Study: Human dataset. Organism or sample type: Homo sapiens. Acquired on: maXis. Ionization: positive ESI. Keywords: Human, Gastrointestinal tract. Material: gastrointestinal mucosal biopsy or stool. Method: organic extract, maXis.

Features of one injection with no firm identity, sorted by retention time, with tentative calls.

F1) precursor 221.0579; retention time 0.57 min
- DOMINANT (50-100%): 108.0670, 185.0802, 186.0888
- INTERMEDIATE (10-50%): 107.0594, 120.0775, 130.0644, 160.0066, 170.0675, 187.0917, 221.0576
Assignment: Likely formula C10H9ClN4 ([M+H]+, ion C10H10ClN4+).
Assigned peaks: 221.0576 precursor; 185.0802 C10H9N4+ (loss of HCl); 130.0644 C9H8N+ (loss of CH2ClN3); 107.0594 C6H7N2+
Possible structures for C10H9ClN4 [M+H]+ (probability): 4-N-(6-chloropyridazin-3-yl)benzene-1,4-diamine, Nc1ccc(Nc2ccc(Cl)nn2)cc1 0.22; none of these 0.78

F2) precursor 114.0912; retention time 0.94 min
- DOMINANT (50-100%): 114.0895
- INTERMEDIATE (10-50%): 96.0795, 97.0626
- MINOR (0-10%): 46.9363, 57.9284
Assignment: Likely formula C6H11NO ([M+H]+, ion C6H12NO+).
Assigned peaks: 114.0895 precursor; 97.0626 C6H9O+ (loss of NH3); 96.0795 C6H10N+ (loss of H2O)
Possible structures for C6H11NO [M+H]+ (probability): 2-amino-2-methylpent-4-enal, C=CCC(C)(N)C=O 0.06; 7-oxa-2-azabicyclo[3.2.1]octane, C1CC2COC(C2)N1 0.04; 5-iminohexan-3-one, CCC(=O)CC(C)=N 0.04; none of these 0.86

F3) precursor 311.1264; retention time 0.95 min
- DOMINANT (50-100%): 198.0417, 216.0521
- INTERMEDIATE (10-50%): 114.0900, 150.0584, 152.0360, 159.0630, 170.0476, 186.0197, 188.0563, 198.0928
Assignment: Candidate ion formulas, none certain: C11H23N2O6S+ 0.13. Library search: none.

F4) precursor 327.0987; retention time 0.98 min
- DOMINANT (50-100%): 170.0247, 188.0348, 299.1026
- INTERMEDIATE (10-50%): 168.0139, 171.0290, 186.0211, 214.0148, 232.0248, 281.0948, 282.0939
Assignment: Precursor loses CO to 299.1026, CH2O2 to 281.0948. Candidate ion formulas, none certain: C14H19N2O5S+ 0.60. Top candidate: [M+H]+ of C14H18N2O5S. Under C14H19N2O5S+: assigned ions: 299.1026 C13H19N2O4S+, 281.0948 C13H17N2O3S+, 232.0248 C8H10NO5S+, 214.0148 C8H8NO4S+, 186.0211 C7H8NO3S+, 170.0247 C7H8NO2S+. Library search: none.

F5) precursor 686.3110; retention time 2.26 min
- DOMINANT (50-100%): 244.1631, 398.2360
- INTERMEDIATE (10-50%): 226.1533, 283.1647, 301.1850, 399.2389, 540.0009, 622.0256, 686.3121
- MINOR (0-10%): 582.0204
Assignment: Likely formula C29H47N7O10S ([M+H]+, ion C29H48N7O10S+). A better scan would help confirm this.
Assigned peaks: 686.3121 precursor; 301.1850 C13H25N4O4+; 244.1631 C11H22N3O3+; 226.1533 C11H20N3O2+
Possible structures for C29H47N7O10S [M+H]+ (probability): CSCCC(NC(C)=O)C(=O)NC(CC(=O)O)C(=O)N1CCCC1C(=O)NCC(=O)N1CCCC1C(=O)NC(CCCCN)C(=O)O (in silico) 0.17; none of these 0.83

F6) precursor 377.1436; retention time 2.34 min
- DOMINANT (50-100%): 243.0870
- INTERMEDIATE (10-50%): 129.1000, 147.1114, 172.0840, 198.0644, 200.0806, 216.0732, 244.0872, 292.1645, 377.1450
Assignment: [M+H]+ of C17H20N4O6; best candidate, uncertain: Riboflavin, Cc1cc2nc3c(=O)[nH]c(=O)nc-3n(CC(O)C(O)C(O)CO)c2cc1C.
Assigned peaks: 377.1450 precursor; 244.0872 C16H10N3+; 200.0806 C11H10N3O+; 198.0644 C11H8N3O+; 147.1114 C6H15N2O2+; 129.1000 C6H13N2O+
Possible structures for C17H20N4O6 [M+H]+ (probability): Riboflavin, Cc1cc2nc3c(=O)[nH]c(=O)nc-3n(CC(O)C(O)C(O)CO)c2cc1C 0.58; Cc1ccc2c(nc3c(=O)[nH]c(=O)nc-3n2CC(O)C(O)C(O)CO)c1C 0.09; Cc1cc2nc3[nH]c(=O)n(CC(O)C(O)C(O)CO)c(=O)c3nc2cc1C 0.05; Cc1cc2nc3c(=O)n(O)c(=O)nc-3n(CC(O)C(O)CCO)c2cc1C (in silico) 0.03; none of these 0.25

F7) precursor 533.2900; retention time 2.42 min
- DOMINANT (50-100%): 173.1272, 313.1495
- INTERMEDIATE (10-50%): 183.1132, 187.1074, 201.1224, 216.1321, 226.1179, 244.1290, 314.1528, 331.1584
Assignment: Likely formula C22H40N6O9 ([M+H]+, ion C22H41N6O9+).
Assigned peaks: 244.1290 C10H18N3O4+; 226.1179 C10H16N3O3+; 216.1321 C9H18N3O3+; 201.1224 C9H17N2O3+; 187.1074 C8H15N2O3+; 183.1132 C9H15N2O2+; 173.1272 C8H17N2O2+

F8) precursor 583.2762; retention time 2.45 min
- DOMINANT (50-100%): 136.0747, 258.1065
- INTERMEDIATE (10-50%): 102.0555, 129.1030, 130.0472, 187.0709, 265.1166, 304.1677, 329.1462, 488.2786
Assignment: Fragments with one fitting formula: 129.1030 C6H13N2O+, 102.0555 C4H8NO2+. No confident formula. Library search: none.

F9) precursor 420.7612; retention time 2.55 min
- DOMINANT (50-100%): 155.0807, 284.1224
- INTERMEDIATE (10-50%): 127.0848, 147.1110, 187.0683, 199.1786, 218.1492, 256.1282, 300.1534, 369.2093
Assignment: No confident formula. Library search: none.

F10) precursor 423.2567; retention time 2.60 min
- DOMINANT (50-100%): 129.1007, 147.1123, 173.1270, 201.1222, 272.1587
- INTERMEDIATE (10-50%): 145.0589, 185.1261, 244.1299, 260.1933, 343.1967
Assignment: Best ion formula, uncertain: C21H35N4O5+. The call may need more than this one scan.
Assigned peaks: 272.1587 C12H22N3O4+; 260.1933 C12H26N3O3+; 201.1222 C9H17N2O3+; 185.1261 C9H17N2O2+; 173.1270 C8H17N2O2+; 147.1123 C6H15N2O2+; 145.0589 C5H9N2O3+; 129.1007 C6H13N2O+

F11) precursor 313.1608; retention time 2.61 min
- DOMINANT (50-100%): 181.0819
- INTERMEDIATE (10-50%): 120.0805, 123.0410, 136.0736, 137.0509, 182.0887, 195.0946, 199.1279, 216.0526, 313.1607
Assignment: Fragments with one fitting formula: 120.0805 C8H10N+. No confident formula. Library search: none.

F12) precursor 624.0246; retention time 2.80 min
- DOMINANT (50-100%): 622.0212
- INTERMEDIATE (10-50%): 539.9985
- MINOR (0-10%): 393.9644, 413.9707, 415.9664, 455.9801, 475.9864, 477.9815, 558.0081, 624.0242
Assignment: Reads as inorganic or metal-containing ion. A better scan would help confirm this.

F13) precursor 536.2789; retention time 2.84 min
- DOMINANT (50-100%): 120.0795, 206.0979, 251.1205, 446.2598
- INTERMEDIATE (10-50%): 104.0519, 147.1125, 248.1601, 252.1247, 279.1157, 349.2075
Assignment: Best ion formula, uncertain: C28H42NO9+. The call may need more than this one scan.
Assigned peaks: 279.1157 C22H15+; 120.0795 C8H10N+
Possible structures for C28H41NO9 [M+H]+ (probability): Thailanstatin A, CC(=O)OC(C)C=CC(=O)NC1CC(C)C(CC=C(C)C=CC2OC(CC(=O)O)CC3(CO3)C2O)OC1C 0.20; none of these 0.80

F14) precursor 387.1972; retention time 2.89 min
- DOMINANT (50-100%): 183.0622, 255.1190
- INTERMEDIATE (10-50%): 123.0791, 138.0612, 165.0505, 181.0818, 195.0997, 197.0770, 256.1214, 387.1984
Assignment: Likely formula C17H32O8 ([M+Na]+, ion C17H32NaO8+). A better scan would help confirm this.
Assigned peaks: 387.1984 precursor; 255.1190 C11H20NaO5+; 197.0770 C8H14NaO4+; 181.0818 C8H14NaO3+; 165.0505 C7H10NaO3+

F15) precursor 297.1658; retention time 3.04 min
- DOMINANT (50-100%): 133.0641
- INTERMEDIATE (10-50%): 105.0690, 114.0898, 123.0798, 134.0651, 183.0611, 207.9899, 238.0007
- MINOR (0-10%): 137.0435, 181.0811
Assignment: No confident formula. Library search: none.

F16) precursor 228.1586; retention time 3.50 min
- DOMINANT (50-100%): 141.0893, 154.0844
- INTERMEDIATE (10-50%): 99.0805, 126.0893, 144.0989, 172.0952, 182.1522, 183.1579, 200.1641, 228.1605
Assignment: Likely formula C12H21NO3 ([M+H]+, ion C12H22NO3+).
Assigned peaks: 228.1605 precursor; 200.1641 C11H22NO2+ (loss of CO); 182.1522 C11H20NO+ (loss of CH2O2); 172.0952 C8H14NO3+ (loss of C4H8); 154.0844 C8H12NO2+ (loss of C4H10O); 141.0893 C8H13O2+ (loss of C4H9NO); 126.0893 C7H12NO+; 99.0805 C6H11O+

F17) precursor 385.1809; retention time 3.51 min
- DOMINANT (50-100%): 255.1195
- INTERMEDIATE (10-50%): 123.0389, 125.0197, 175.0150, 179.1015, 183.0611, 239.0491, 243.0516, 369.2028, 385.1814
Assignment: Best ion formula, uncertain: C19H29O8+. A better scan would help confirm this. Some main peaks are unassigned, so the spectrum may be mixed.

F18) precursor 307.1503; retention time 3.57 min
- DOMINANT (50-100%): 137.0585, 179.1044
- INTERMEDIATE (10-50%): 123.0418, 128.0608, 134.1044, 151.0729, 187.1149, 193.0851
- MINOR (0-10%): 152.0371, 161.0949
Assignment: Best ion formula, uncertain: C17H23O5+. A better scan would help confirm this.
Assigned peaks: 193.0851 C11H13O3+; 179.1044 C11H15O2+; 161.0949 C11H13O+; 151.0729 C9H11O2+; 137.0585 C8H9O2+; 123.0418 C7H7O2+

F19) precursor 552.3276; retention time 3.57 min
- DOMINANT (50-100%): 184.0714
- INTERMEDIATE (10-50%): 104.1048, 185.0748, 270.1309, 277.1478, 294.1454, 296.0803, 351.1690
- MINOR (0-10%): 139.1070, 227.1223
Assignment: Best ion formula, uncertain: C26H51NO9P+.
Assigned peaks: 270.1309 C13H20NO5+; 104.1048 C5H14NO+

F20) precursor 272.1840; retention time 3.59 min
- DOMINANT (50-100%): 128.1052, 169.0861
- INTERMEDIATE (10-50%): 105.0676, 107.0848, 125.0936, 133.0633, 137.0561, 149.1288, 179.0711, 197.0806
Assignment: Best ion formula, uncertain: C14H26NO4+.
Assigned peaks: 169.0861 C9H13O3+; 133.0633 C9H9O+; 128.1052 C7H14NO+; 125.0936 C8H13O+; 107.0848 C8H11+; 105.0676 C8H9+

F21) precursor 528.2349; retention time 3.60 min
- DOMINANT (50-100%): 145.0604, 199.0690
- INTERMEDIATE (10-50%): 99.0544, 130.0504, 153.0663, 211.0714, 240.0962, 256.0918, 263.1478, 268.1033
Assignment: Likely formula C24H37N3O8S ([M+H]+, ion C24H38N3O8S+). Likely class: Carboxylic acids and derivatives. A better scan would help confirm this.
Assigned peaks: 256.0918 C10H14N3O5+; 240.0962 C10H14N3O4+; 199.0690 C8H11N2O4+; 153.0663 C7H9N2O2+; 145.0604 C5H9N2O3+; 130.0504 C5H8NO3+; 99.0544 C4H7N2O+
Possible structures for C24H37N3O8S [M+H]+ (probability): CC(C)(C)c1cc(S(=O)CC(NC(=O)CCC(N)C(=O)O)C(=O)NCC(=O)O)cc(C(C)(C)C)c1O (in silico) 0.17; none of these 0.83

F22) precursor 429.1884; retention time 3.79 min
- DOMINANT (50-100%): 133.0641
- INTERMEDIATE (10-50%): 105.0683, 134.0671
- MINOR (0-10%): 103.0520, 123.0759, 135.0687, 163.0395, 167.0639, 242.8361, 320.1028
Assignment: Best ion formula, uncertain: C24H29O7+. A better scan would help confirm this.
Assigned peaks: 133.0641 C9H9O+; 105.0683 C8H9+; 103.0520 C8H7+

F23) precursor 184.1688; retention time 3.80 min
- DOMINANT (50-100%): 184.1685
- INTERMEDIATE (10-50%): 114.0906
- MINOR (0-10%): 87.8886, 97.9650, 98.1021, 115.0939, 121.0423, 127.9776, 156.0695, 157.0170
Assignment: Best ion formula, uncertain: C11H22NO+.

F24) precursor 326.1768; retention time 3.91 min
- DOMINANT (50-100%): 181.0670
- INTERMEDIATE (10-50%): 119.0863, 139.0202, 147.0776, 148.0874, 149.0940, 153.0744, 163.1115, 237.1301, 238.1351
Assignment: Best ion formula, uncertain: C17H28NO3S+.
Assigned peaks: 237.1301 C14H21OS+ (loss of C3H7NO2); 181.0670 C10H13OS+; 163.1115 C11H15O+; 149.0940 C10H13O+; 139.0202 C7H7OS+; 119.0863 C9H11+

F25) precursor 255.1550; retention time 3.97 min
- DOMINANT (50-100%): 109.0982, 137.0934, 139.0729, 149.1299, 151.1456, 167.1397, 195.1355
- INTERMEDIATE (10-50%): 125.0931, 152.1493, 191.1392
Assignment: Best ion formula, uncertain: C12H24NaO4+. A better scan would help confirm this.
Assigned peaks: 195.1355 C10H20NaO2+ (loss of C2H4O2); 191.1392 C11H20NaO+ (loss of CH2O2 + H2O); 167.1397 C9H20NaO+ (loss of C3H4O3); 137.0934 C7H14NaO+; 125.0931 C6H14NaO+

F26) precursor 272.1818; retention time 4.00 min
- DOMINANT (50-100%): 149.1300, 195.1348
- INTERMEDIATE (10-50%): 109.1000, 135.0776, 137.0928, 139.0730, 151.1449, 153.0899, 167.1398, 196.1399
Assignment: Best ion formula, uncertain: C14H26NO4+. This ion alone may not settle the call.
Assigned peaks: 195.1348 C12H19O2+ (loss of C2H7NO2); 153.0899 C9H13O2+; 149.1300 C11H17+; 139.0730 C8H11O2+; 109.1000 C8H13+

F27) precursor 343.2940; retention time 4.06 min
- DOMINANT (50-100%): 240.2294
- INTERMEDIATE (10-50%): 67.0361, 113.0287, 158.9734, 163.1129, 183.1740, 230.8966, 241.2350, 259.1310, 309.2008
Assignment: Best ion formula, uncertain: C19H39N2O3+.

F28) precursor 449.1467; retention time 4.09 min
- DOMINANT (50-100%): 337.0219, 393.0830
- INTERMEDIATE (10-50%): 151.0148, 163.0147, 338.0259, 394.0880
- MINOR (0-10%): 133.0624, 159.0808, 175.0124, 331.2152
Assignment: [M+H]+ of C19H30O8P2; best candidate, uncertain: CC(C)(C)c1ccc(OP2(=O)OCC3(COP(=O)(O)OC3)CO2)c(C(C)(C)C)c1.
Assigned peaks: 393.0830 C15H23O8P2+ (loss of C4H8); 337.0219 C11H15O8P2+; 163.0147 C5H8O4P+; 159.0808 C11H11O+; 151.0148 C4H8O4P+; 133.0624 C9H9O+
Possible structures for C19H30O8P2 [M+H]+ (probability): CC(C)(C)c1ccc(OP2(=O)OCC3(COP(=O)(O)OC3)CO2)c(C(C)(C)C)c1 0.51; none of these 0.49

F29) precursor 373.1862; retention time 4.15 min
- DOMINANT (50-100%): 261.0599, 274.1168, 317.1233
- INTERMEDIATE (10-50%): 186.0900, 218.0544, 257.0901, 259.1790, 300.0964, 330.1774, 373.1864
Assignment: Probably not a sample metabolite as such: calcium adduct ion, CaC15H31N3O5+.

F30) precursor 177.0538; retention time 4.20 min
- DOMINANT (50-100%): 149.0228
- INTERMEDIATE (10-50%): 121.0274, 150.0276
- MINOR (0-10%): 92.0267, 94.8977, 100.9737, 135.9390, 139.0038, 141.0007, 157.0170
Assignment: Likely formula C10H8O3 ([M+H]+, ion C10H9O3+).
Assigned peaks: 149.0228 C8H5O3+ (loss of C2H4); 121.0274 C7H5O2+ (loss of C3H4O)

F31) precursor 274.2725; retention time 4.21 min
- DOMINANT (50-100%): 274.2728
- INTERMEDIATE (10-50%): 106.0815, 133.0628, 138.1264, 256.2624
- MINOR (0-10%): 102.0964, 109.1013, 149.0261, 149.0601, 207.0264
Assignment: Ion formula C16H36NO2+; adduct and structure open. A better scan would help confirm this.

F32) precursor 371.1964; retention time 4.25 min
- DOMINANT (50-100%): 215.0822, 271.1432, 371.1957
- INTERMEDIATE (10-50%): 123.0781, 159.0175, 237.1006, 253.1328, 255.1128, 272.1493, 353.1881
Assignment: Best ion formula, uncertain: C21H27N2O4+.
Assigned peaks: 371.1957 precursor; 271.1432 C16H19N2O2+; 253.1328 C16H17N2O+; 237.1006 C15H13N2O+; 215.0822 C12H11N2O2+; 123.0781 C8H11O+

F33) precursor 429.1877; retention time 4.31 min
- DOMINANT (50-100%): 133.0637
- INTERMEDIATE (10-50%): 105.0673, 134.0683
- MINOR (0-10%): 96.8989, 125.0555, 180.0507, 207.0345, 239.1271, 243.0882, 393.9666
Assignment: Best ion formula, uncertain: C24H29O7+. A better scan would help confirm this.
Assigned peaks: 239.1271 C13H19O4+; 133.0637 C9H9O+

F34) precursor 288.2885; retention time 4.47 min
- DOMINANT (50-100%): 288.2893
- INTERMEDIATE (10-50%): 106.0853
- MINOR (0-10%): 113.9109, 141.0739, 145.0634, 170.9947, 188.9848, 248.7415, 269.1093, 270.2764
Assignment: Best ion formula, uncertain: C17H38NO2+.
